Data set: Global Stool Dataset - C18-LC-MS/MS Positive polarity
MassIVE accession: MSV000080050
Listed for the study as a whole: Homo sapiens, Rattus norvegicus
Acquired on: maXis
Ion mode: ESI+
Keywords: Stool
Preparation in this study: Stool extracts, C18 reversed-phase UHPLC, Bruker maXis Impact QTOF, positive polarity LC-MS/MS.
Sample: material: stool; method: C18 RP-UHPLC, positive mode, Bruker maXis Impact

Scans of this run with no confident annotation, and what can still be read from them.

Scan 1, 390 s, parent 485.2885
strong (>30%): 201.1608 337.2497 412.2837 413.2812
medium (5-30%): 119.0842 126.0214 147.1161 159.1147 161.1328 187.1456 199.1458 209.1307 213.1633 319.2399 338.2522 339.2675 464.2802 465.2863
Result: Best ion formula, uncertain: C27H42NaO6+. Another ion of the same compound would help confirm this.
Fragment ions: 147.1161 C11H15+; 161.1328 C12H17+; 213.1633 C16H21+

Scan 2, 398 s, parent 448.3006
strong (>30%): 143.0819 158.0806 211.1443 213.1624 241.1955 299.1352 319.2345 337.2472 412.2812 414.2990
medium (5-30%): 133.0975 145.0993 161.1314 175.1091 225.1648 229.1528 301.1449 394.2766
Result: Best ion formula, uncertain: C26H42NO5+. Some main peaks are unassigned, so the spectrum may be mixed.

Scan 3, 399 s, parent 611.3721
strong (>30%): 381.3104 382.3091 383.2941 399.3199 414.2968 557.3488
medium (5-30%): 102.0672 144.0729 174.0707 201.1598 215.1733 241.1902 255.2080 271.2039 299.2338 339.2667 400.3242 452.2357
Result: Ion formula C33H55O10+; adduct and structure open. This scan alone may not settle the call.
Fragment ions: 255.2080 C19H27+; 271.2039 C19H27O+; 299.2338 C21H31O+; 339.2667 C24H35O+; 381.3104 C27H41O+; 383.2941 C26H39O2+; 557.3488 C33H49O7+
